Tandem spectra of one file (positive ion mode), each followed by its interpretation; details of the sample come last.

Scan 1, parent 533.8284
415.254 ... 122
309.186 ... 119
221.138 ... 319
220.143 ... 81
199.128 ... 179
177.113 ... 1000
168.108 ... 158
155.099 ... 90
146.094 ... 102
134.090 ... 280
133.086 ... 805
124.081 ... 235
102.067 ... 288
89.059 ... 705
By mass alone: 89.059 C4H9O2+. No formula scored well. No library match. tR 4.1 min.

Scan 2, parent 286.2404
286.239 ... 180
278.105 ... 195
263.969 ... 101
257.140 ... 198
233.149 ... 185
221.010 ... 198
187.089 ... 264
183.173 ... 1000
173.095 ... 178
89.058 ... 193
Ranked ion formulas (unconfirmed): C16H32NO3+ (32% of fragment height). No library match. tR 4.2 min.

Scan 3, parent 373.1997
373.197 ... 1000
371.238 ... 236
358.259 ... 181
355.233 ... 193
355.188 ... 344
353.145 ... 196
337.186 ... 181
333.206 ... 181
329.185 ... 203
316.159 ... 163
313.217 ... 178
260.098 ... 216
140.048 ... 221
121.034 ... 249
Best ion formula, uncertain: C22H29O5+. Some main peaks are unassigned, so the spectrum may be mixed. tR 4.2 min.

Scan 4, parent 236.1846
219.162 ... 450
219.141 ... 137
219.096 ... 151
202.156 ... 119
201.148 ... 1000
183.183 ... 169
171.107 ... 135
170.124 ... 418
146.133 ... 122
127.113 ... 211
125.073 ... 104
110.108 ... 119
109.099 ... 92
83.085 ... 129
The ion is C11H26NO4+. A better scan would help confirm this. tR 4.3 min.

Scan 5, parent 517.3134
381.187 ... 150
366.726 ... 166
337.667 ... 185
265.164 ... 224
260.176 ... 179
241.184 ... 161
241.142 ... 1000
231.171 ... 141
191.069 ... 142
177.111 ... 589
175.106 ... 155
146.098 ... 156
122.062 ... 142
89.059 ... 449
By mass alone: 89.059 C4H9O2+. No formula scored well. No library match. tR 4.3 min.

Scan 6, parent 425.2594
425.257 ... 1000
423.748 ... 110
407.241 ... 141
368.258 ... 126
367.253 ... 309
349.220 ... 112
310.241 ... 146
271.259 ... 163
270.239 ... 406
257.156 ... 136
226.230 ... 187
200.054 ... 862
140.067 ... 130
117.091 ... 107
Best ion formula, uncertain: C20H38N2NaO6+. A better scan would help confirm this. tR 4.5 min.
Structure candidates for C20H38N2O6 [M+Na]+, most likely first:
- CCCCCCCCCCCC(=O)N(CCO)CCN(CC(=O)O)CC(=O)O: 0.29
- CCCCCCCCCCCCN(CCN(CC(=O)O)CC(=O)O)CC(=O)O: 0.04
- other: 0.67
Peaks:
- 117.091 C6H13O2+
- 140.067 C5H11NNaO2+
- 270.239 C16H32NO2+
- 367.253 C18H36N2NaO4+ (loss of C2H2O2)
- 425.257 C20H38N2NaO6+ (precursor)

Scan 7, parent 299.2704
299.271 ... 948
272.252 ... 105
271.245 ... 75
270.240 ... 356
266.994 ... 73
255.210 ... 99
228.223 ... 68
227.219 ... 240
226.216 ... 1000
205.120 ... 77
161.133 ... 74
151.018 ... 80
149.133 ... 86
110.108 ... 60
By mass alone: 149.133 C11H17+. Ranked ion formulas (unconfirmed): C17H35N2O2+ (50% of fragment height). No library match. tR 4.6 min.

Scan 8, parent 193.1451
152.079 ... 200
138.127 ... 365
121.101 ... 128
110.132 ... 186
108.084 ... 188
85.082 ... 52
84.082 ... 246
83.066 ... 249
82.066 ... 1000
By mass alone: 84.082 C5H10N+, 82.066 C5H8N+. Ranked ion formulas (unconfirmed): C10H17N4+ (55% of fragment height). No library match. tR 4.7 min.

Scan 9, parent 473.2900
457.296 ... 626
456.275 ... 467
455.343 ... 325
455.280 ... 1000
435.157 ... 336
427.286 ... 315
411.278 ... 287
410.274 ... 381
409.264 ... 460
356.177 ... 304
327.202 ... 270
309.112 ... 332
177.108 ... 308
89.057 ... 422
Losses from the precursor: H2O to 455.280, CH2O2 to 427.286. No formula scored well. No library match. tR 4.9 min.

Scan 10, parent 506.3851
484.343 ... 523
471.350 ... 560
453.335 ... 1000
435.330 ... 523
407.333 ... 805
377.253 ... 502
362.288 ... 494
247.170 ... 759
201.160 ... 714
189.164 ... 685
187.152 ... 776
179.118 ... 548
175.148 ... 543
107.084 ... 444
Best ion formula, uncertain: C30H52NO5+. tR 5.0 min.
Peaks:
- 107.084 C8H11+
- 175.148 C13H19+
- 189.164 C14H21+
- 247.170 C16H23O2+
- 362.288 C19H40NO5+
- 407.333 C29H43O+ (loss of CH9NO4)
- 435.330 C30H43O2+ (loss of H9NO3)
- 453.335 C30H45O3+ (loss of 2 H2O + NH3)
- 471.350 C30H47O4+ (loss of H2O + NH3)

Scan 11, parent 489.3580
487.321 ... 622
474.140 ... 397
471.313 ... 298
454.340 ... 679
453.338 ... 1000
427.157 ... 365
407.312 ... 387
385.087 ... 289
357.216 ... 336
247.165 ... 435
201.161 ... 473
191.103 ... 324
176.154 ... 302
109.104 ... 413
Best ion formula, uncertain: C30H49O5+. Some main peaks are unassigned, so the spectrum may be mixed. tR 5.0 min.

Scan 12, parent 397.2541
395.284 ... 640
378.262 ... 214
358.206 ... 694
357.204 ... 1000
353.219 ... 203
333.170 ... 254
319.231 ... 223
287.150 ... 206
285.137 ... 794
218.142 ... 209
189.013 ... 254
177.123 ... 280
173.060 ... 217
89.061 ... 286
By mass alone: 89.061 C4H9O2+. No formula scored well. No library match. tR 5.0 min.

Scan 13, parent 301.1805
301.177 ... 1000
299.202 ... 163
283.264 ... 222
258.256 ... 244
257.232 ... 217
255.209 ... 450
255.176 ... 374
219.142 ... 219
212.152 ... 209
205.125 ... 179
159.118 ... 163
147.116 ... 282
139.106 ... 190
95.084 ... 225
Best ion formula, uncertain: C19H25O3+. A better scan would help confirm this. tR 5.1 min.

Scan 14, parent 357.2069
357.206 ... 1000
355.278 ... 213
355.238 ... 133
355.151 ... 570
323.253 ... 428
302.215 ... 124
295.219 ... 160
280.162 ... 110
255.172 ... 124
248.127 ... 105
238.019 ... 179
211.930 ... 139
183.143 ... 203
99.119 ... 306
Best ion formula, uncertain: C20H30NaO4+. This ion alone may not settle the call. Some main peaks are unassigned, so the spectrum may be mixed. tR 5.5 min.

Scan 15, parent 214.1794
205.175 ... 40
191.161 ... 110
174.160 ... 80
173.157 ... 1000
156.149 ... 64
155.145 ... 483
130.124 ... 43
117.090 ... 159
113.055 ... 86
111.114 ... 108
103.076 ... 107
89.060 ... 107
Best ion formula, uncertain: C12H24NO2+. A better scan would help confirm this. Some main peaks are unassigned, so the spectrum may be mixed. tR 5.5 min.

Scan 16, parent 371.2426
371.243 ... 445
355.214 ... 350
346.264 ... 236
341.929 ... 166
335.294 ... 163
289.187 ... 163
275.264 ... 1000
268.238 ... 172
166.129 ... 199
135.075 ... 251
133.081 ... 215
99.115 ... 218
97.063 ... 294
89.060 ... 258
Best ion formula, uncertain: C18H36NaO6+. This ion alone may not settle the call. Some main peaks are unassigned, so the spectrum may be mixed. tR 5.6 min.

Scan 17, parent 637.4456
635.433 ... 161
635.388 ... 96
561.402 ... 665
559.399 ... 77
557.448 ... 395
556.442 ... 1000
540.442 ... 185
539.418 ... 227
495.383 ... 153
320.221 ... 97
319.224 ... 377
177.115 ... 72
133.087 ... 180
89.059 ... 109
The ion is C40H61O6+. A better scan would help confirm this. Some main peaks are unassigned, so the spectrum may be mixed. tR 5.9 min.

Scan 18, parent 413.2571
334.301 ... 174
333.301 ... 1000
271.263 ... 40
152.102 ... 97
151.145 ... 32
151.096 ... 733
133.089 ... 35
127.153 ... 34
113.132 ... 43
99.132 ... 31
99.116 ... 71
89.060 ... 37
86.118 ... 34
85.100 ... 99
Tentatively 2-[2-(2-tridecoxyethoxy)ethoxy]ethyl hydrogen sulfate, CCCCCCCCCCCCCOCCOCCOCCOS(=O)(=O)O or a related isomer (C19H40O7S, [M+H]+). Likely class: Organic sulfuric acids and derivatives. tR 5.9 min.
Structure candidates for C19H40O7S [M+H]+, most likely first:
- 2-[2-(2-tridecoxyethoxy)ethoxy]ethyl hydrogen sulfate, CCCCCCCCCCCCCOCCOCCOCCOS(=O)(=O)O: 0.58
- other: 0.42
Peaks:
- 85.100 C6H13+
- 99.116 C7H15+
- 113.132 C8H17+
- 151.096 C6H15O4+
- 271.263 C17H35O2+
- 333.301 C19H41O4+ (loss of SO3)

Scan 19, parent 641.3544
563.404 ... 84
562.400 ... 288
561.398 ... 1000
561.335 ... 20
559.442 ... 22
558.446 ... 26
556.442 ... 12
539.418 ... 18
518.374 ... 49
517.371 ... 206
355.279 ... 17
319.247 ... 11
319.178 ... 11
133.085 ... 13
Likely formula C28H58O12S ([M+Na]+, ion C28H58NaO12S+). This ion alone may not settle the call. tR 5.9 min.
Peaks:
- 517.371 C26H54NaO8+
- 561.398 C28H58NaO9+ (loss of SO3)

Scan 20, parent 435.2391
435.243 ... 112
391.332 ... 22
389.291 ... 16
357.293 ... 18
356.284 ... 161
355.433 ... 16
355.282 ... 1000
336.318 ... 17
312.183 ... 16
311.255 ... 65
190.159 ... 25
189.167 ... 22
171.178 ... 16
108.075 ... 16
Likely formula C19H40O7S ([M+Na]+, ion C19H40NaO7S+). Likely class: Organic sulfuric acids and derivatives. tR 5.9 min.
Structure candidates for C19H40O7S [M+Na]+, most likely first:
- 2-[2-(2-tridecoxyethoxy)ethoxy]ethyl hydrogen sulfate, CCCCCCCCCCCCCOCCOCCOCCOS(=O)(=O)O: 0.40
- other: 0.60
Peaks:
- 311.255 C17H36NaO3+
- 355.282 C19H40NaO4+ (loss of SO3)
- 435.243 C19H40NaO7S+ (precursor)

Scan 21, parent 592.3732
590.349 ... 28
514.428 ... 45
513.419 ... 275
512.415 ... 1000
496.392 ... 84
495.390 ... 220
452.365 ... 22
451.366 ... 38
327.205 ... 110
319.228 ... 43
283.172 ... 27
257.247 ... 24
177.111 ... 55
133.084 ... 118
Best ion formula, uncertain: C26H58NO11S+. tR 5.9 min.

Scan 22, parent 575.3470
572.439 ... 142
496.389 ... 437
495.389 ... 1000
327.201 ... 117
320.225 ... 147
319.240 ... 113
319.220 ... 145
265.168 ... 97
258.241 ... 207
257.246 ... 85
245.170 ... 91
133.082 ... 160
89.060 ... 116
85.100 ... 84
Best ion formula, uncertain: C26H55O11S+. This ion alone may not settle the call. tR 5.9 min.

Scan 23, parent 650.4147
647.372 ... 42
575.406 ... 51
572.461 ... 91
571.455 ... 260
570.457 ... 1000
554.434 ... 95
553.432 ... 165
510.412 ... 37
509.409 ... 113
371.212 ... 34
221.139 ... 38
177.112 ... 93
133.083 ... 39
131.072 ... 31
Best ion formula, uncertain: C29H64NO12S+. This ion alone may not settle the call. tR 6.2 min.

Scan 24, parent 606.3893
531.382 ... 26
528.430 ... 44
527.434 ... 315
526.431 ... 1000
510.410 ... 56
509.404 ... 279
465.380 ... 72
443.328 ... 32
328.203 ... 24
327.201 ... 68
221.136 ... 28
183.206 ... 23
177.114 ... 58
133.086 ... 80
Best ion formula, uncertain: C27H60NO11S+. tR 6.2 min.

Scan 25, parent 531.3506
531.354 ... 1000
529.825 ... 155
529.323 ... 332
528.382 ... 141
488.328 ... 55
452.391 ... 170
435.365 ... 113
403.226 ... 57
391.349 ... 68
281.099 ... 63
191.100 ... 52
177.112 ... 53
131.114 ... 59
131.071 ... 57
The ion is C26H52NaO9+. This ion alone may not settle the call. tR 6.4 min.

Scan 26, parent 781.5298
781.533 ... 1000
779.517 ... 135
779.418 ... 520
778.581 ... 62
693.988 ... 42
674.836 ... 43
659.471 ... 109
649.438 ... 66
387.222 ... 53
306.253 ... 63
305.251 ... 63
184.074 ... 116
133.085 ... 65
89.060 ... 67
Best ion formula, uncertain: C38H78NaO14+. This ion alone may not settle the call. tR 6.6 min.

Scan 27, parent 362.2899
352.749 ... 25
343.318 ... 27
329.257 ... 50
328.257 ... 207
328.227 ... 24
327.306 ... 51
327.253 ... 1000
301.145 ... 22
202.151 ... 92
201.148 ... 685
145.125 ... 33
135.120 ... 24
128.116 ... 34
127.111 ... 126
Likely formula C19H36O5 ([M+NH4]+, ion C19H40NO5+). Likely class: Glycerolipids. tR 7.0 min.
Peaks:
- 127.111 C8H15O+
- 201.148 C11H21O3+
- 327.253 C19H35O4+ (loss of H2O + NH3)

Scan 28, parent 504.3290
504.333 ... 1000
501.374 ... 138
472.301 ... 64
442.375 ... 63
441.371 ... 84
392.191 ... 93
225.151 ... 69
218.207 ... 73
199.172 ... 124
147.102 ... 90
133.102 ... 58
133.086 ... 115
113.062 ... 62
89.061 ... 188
Losses from the precursor: CH4O to 472.301. By mass alone: 89.061 C4H9O2+. No formula scored well. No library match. tR 7.2 min.

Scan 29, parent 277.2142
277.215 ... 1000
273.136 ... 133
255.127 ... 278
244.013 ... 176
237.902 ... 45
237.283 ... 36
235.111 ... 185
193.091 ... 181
The ion is C16H30NaO2+. This ion alone may not settle the call. tR 7.3 min.

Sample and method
Sample origin: Homo sapiens
Mass spectrometer: maXis
Preparation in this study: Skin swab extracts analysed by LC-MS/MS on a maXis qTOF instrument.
Material: skin swab extract
Project: skin swabs
Tags: skin swabs, lesions
